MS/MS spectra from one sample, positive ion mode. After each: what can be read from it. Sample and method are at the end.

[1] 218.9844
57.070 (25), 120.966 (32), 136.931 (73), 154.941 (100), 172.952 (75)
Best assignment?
Reads as inorganic or metal-containing ion. Estimated probability 0.65. tR 12.8 min. Collision energy 35.

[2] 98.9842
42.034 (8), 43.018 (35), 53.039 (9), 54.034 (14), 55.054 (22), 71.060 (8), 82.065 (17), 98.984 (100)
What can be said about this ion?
Best ion formula, uncertain: H4O4P+. Possibly formed in the source. tR 12.8 min. Collision energy 35.

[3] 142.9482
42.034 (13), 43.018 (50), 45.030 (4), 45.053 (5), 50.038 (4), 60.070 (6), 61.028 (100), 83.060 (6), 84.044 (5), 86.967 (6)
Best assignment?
Unassigned. tR 12.8 min. Collision energy 35.

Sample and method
Organism or sample type: Homo sapiens
Mass spectrometer: Thermo Orbitrap Fusion Lumos Tribrid
Study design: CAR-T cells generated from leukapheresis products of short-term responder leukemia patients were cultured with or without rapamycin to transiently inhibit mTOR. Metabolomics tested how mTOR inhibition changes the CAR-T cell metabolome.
Sample: method: HILIC positive mode; material: CAR-T cells; health: leukemia, short-term responder to CD19 CAR T therapy; treatment: rapamycin (mTOR inhibitor); outcome: Short term responders
Dataset: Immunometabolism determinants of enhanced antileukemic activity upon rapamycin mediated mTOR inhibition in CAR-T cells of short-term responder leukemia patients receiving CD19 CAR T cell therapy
